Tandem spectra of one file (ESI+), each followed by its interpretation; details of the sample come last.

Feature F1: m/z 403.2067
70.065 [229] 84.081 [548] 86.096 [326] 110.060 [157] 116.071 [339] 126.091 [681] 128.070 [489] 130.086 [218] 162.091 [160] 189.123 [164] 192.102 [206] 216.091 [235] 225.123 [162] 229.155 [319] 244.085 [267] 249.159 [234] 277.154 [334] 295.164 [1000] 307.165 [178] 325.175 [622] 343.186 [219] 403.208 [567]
Mass differences fit C2H4O2 to 343.186. Formula candidates: C18H31N2O8+ (score 0.75, explains 91%). If right, neutral C18H30N2O8, [M+H]+. Assuming C18H31N2O8+: peaks explained: 343.186 C16H27N2O6+, 325.175 C16H25N2O5+, 307.165 C16H23N2O4+, 295.164 C15H23N2O4+, 277.154 C15H21N2O3+, 249.159 C14H21N2O2+, 229.155 C11H21N2O3+, 225.123 C11H17N2O3+, 192.102 C11H14NO2+, 189.123 C8H17N2O3+, 162.091 C10H12NO+, 130.086 C6H12NO2+, 128.070 C6H10NO2+, 126.091 C7H12NO+, 116.071 C5H10NO2+, 110.060 C6H8NO+, 86.096 C5H12N+, 84.081 C5H10N+, 70.065 C4H8N+. tR 44 s.

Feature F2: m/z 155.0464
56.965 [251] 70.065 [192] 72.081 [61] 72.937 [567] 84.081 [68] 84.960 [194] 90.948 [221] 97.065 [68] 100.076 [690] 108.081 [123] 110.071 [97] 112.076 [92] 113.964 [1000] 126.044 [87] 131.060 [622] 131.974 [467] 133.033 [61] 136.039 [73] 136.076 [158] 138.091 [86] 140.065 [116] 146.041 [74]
No confident match or formula. tR 40 s.

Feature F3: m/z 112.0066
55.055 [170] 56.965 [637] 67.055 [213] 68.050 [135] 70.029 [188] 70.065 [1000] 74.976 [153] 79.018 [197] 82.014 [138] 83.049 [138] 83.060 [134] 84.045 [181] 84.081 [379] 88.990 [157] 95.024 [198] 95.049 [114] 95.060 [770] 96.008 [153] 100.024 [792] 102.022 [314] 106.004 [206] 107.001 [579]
Unknown. tR 15 s.

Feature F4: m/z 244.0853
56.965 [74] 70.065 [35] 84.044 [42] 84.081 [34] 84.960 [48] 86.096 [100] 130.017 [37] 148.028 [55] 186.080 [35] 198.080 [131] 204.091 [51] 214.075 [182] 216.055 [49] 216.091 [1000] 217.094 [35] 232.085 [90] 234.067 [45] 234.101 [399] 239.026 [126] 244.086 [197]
Likely calcium adduct ion: CaC9H18NO4+. Confidence 0.51. tR 46 s.

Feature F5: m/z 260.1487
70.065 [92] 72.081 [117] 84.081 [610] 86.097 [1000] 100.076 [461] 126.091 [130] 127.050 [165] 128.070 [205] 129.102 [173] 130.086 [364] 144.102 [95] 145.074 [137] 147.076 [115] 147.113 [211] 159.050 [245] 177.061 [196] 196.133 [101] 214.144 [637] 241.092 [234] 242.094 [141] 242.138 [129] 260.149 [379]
Best ion formula, uncertain: C12H22NO5+. Class: Carboxylic acids and derivatives. Confidence 0.89. tR 25 s.
Assigned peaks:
260.149 = precursor
242.138 = C12H20NO4+ (H2O lost)
214.144 = C11H20NO3+ (CH2O2 lost)
196.133 = C11H18NO2+ (CH2O2 + H2O lost)
144.102 = C7H14NO2+ (C5H8O3 lost)
130.086 = C6H12NO2+ (C6H10O3 lost)
128.070 = C6H10NO2+ (C6H12O3 lost)
126.091 = C7H12NO+ (C5H10O4 lost)
100.076 = C5H10NO+ (C7H12O4 lost)
86.097 = C5H12N+ (C7H10O5 lost)
84.081 = C5H10N+ (C7H12O5 lost)
72.081 = C4H10N+ (C8H12O5 lost)
70.065 = C4H8N+ (C8H14O5 lost)

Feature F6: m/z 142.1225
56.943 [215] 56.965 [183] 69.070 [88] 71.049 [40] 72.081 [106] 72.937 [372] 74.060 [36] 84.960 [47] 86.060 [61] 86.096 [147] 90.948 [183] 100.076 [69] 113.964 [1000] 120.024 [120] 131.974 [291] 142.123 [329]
Ion formula C8H16NO+; adduct and structure open. Some main peaks are unassigned, so the spectrum may be mixed. tR 54 s.

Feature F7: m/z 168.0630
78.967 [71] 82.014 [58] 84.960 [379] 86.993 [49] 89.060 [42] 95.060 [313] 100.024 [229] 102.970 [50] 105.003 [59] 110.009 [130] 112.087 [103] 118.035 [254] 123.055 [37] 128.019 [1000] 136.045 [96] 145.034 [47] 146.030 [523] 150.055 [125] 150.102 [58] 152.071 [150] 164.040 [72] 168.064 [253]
Best ion formula, uncertain: C6H11NNaO3+. A better scan would help confirm this. Some main peaks are unassigned, so the spectrum may be mixed. tR 19 s.

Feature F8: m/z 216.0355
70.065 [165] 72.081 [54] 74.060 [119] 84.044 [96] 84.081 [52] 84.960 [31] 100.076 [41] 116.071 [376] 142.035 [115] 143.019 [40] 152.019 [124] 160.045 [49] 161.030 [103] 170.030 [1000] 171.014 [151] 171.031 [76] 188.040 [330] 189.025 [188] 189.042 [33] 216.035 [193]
Mass differences fit HCN to 189.025, CO to 188.040, CH3NO to 171.014, CH2O2 to 170.030. tR 21 s.

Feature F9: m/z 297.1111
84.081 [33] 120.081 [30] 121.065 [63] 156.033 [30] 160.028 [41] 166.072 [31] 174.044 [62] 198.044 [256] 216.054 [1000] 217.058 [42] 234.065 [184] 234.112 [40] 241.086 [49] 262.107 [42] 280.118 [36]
Best ion formula, uncertain: C10H21N2O6S+. Another ion of the same compound would help confirm this. Confidence 0.55. tR 29 s.
Assigned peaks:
241.086 = C7H17N2O5S+ (C3H4O lost)
216.054 = C5H14NO6S+ (C5H7N lost)
198.044 = C5H12NO5S+ (C5H9NO lost)
121.065 = C8H9O+ (C2H12N2O5S lost)

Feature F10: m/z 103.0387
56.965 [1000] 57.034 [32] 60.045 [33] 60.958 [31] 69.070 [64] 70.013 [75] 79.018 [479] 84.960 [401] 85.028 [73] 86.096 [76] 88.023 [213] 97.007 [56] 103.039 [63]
Best ion formula, uncertain: C4H7O3+. Some main peaks are unassigned, so the spectrum may be mixed. tR 45 s.

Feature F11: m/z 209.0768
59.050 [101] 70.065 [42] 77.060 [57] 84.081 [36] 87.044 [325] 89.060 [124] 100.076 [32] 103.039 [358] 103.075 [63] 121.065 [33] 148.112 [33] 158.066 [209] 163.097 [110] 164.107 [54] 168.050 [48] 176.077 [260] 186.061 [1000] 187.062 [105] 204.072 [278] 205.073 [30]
Small ions: 103.075 C5H11O2+, 103.039 C4H7O3+, 89.060 C4H9O2+, 87.044 C4H7O2+, 77.060 C3H9O2+. tR 27 s.

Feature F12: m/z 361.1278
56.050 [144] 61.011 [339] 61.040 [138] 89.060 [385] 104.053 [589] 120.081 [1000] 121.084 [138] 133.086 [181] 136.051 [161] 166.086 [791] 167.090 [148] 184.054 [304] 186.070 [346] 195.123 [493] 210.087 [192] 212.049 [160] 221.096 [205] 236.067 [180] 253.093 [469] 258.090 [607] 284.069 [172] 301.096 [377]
Small ions: 120.081 C8H10N+, 89.060 C4H9O2+, 56.050 C3H6N+. Commonly read as 120.081 (phenylalanine immonium), 89.060 (polyethylene glycol unit), though other structures fit. tR 27 s.

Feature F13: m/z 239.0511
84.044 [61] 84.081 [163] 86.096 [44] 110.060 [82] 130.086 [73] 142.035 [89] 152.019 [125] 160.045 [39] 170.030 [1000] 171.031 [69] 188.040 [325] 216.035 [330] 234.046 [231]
Unassigned. tR 22 s.

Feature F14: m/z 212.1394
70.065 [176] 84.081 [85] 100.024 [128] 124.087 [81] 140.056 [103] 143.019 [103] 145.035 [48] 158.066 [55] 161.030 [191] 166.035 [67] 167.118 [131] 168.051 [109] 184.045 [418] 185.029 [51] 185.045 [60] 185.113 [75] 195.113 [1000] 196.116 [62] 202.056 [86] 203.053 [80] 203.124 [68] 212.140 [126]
Likely formula C10H17N3O2 ([M+H]+, ion C10H18N3O2+). Confidence 0.88. tR 20 s.
Assigned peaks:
212.140 = precursor
195.113 = C10H15N2O2+ (NH3 lost)
167.118 = C9H15N2O+ (CH3NO lost)
124.087 = C6H10N3+ (C4H8O2 lost)
84.081 = C5H10N+ (C5H8N2O2 lost)
70.065 = C4H8N+ (C6H10N2O2 lost)

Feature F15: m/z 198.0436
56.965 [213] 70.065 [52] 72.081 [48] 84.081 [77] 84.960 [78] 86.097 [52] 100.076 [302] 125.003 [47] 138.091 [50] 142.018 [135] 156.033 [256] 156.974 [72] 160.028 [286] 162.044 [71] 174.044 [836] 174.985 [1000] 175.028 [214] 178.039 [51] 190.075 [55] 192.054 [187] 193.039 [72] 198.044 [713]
Mass differences fit C2H2O to 156.033. Small ions: 100.076 C5H10NO+, 70.065 C4H8N+. tR 34 s.

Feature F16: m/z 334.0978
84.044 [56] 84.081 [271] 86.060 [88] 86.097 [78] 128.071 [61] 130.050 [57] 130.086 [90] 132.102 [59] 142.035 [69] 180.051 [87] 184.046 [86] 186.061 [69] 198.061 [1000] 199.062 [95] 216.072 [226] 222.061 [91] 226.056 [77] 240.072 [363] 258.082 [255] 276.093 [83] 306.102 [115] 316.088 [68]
Best ion formula, uncertain: C9H20NO12+. Confidence 0.86. tR 21 s.
Assigned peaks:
316.088 = C9H18NO11+ (H2O lost)
306.102 = C8H20NO11+ (CO lost)
276.093 = C7H18NO10+ (C2H2O2 lost)
258.082 = C7H16NO9+ (C2H4O3 lost)
240.072 = C7H14NO8+ (C2H6O4 lost)
226.056 = C6H12NO8+ (C3H8O4 lost)
222.061 = C7H12NO7+ (C2H8O5 lost)
216.072 = C5H14NO8+ (C4H6O4 lost)
198.061 = C5H12NO7+ (C4H8O5 lost)
186.061 = C4H12NO7+ (C5H8O5 lost)
184.046 = C4H10NO7+ (C5H10O5 lost)
180.051 = C5H10NO6+ (C4H10O6 lost)
142.035 = C2H8NO6+ (C7H12O6 lost)
132.102 = C6H14NO2+
130.086 = C6H12NO2+
130.050 = C5H8NO3+
128.071 = C6H10NO2+
86.097 = C5H12N+
86.060 = C4H8NO+
84.081 = C5H10N+
84.044 = C4H6NO+

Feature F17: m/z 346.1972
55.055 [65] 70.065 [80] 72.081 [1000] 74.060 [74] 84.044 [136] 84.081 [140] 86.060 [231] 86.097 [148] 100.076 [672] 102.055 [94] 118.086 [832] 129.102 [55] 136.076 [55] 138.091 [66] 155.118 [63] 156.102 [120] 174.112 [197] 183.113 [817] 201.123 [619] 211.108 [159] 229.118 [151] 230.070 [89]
[M+H]+ of C15H27N3O6; a weak lead is Glu-Val-Val, CC(C)C(NC(=O)C(NC(=O)C(N)CCC(=O)O)C(C)C)C(=O)O or something close to it. Confidence 0.57. tR 48 s.
Ranked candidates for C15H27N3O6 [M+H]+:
Glu-Val-Val, CC(C)C(NC(=O)C(NC(=O)C(N)CCC(=O)O)C(C)C)C(=O)O: 0.57
not listed: 0.43
Assigned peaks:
229.118 = C10H17N2O4+ (C5H11NO2 lost)
211.108 = C10H15N2O3+ (C5H13NO3 lost)
201.123 = C9H17N2O3+ (C6H11NO3 lost)
183.113 = C9H15N2O2+ (C6H13NO4 lost)
174.112 = C8H16NO3+ (C7H12N2O3 lost)
156.102 = C8H14NO2+ (C7H14N2O4 lost)
155.118 = C8H15N2O+ (C7H13NO5 lost)
138.091 = C8H12NO+
136.076 = C8H10NO+
129.102 = C6H13N2O+
118.086 = C5H12NO2+
102.055 = C4H8NO2+
100.076 = C5H10NO+
86.097 = C5H12N+
86.060 = C4H8NO+
84.081 = C5H10N+
84.044 = C4H6NO+
74.060 = C3H8NO+
72.081 = C4H10N+
70.065 = C4H8N+
55.055 = C4H7+

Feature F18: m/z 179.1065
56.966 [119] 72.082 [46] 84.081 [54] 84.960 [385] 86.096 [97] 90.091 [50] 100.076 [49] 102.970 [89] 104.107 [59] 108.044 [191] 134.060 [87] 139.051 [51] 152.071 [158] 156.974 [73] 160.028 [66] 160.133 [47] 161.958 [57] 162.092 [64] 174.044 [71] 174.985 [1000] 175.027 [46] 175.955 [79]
Best ion formula, uncertain: C11H15O2+. Some main peaks are unassigned, so the spectrum may be mixed. tR 48 s.

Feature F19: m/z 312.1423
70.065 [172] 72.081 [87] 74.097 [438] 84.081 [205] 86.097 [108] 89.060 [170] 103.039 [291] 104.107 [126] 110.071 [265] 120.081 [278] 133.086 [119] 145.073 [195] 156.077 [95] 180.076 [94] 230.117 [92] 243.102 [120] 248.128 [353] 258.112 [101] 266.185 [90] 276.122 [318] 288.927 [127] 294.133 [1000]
Best ion formula, uncertain: C15H22NO6+. Confidence 0.76. tR 39 s.
Assigned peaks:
294.133 = C15H20NO5+ (H2O lost)
276.122 = C15H18NO4+ (2 H2O lost)
258.112 = C15H16NO3+ (3 H2O lost)
248.128 = C14H18NO3+ (CH2O2 + H2O lost)
230.117 = C14H16NO2+ (CH6O4 lost)
120.081 = C8H10N+ (C7H12O6 lost)
104.107 = C5H14NO+
103.039 = C4H7O3+
89.060 = C4H9O2+
86.097 = C5H12N+
84.081 = C5H10N+
74.097 = C4H12N+
72.081 = C4H10N+
70.065 = C4H8N+

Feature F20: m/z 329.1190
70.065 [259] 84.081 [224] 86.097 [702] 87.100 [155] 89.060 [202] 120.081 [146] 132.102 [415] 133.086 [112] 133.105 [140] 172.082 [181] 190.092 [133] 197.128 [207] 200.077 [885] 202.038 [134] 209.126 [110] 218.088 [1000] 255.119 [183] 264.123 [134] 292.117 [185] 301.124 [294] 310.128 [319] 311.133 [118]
Mass differences fit CO to 301.124, C2H2O3 to 255.119, C5H7NO3 to 200.077. Small ions: 120.081 C8H10N+, 89.060 C4H9O2+, 86.097 C5H12N+, 84.081 C5H10N+, 70.065 C4H8N+. Commonly read as 89.060 (polyethylene glycol unit), 86.097 (leucine or isoleucine immonium), 84.081 (lysine or pipecolate immonium), though other structures fit. tR 23 s.

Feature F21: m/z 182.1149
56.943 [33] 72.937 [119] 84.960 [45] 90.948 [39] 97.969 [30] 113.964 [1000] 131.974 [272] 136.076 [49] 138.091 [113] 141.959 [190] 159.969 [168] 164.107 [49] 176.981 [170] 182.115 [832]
Ion formula C8H17NNaO2+; adduct and structure open. Another ion of the same compound would help confirm this. Some main peaks are unassigned, so the spectrum may be mixed. tR 43 s.

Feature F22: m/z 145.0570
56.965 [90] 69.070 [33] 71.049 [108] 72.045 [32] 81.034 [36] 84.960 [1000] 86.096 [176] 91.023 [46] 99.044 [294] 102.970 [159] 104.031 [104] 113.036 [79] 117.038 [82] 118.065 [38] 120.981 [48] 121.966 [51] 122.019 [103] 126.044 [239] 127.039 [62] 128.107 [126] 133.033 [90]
Small ions: 71.049 C4H7O+. tR 48 s.

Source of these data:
Organism: Homo sapiens
Mass spectrometer: Q Exactive
Study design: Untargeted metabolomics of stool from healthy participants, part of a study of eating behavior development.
Method: C18 RP-UHPLC, Q Exactive, positive mode
Material: stool
Clinical group: healthy
Extract: ethanol-water (9:1)
Title: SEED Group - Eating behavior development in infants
